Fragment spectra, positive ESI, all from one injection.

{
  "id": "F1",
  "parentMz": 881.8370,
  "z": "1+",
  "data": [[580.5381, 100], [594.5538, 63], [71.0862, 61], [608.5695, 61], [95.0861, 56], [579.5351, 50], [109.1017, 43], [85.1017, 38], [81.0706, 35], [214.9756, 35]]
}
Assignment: Composition C55H110NO6+; not identified further. Likely class: Glycerolipids. What was isolated is the M+1 isotope of that ion. (p = 0.98). It comes off at 16.0 min.

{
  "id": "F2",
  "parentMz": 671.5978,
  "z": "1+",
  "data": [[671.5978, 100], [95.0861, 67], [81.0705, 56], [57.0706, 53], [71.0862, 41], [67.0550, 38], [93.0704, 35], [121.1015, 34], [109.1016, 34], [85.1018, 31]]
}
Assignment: Tentative composition C44H79O4+. (p = 0.69). It comes off at 16.0 min.
Peaks:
57.0706 C4H9+
67.0550 C5H7+
71.0862 C5H11+
81.0705 C6H9+
85.1018 C6H13+
93.0704 C7H9+
95.0861 C7H11+
109.1016 C8H13+
121.1015 C9H13+
671.5978 precursor

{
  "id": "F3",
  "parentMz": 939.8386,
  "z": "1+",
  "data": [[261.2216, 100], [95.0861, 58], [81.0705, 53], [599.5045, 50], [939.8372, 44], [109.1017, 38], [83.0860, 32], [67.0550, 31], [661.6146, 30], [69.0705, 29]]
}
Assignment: Tentative composition C61H111O6+. It comes off at 15.7 min.
Peaks:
67.0550 C5H7+
69.0705 C5H9+
81.0705 C6H9+
83.0860 C6H11+
95.0861 C7H11+
109.1017 C8H13+
261.2216 C18H29O+
599.5045 C39H67O4+
661.6146 C43H81O4+
939.8372 precursor

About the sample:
Species: Danio rerio
Instrument: Thermo Q Exactive HF-X Orbitrap
Run details: genotype: wild type; method: reversed phase C18, positive/negative switching, lipidomics; material: muscle; time: 4 weeks; chromatography: Reversed phase; ACQUITY UPLC BEH C18 (100 x 2.1mm,1.7um)
Project: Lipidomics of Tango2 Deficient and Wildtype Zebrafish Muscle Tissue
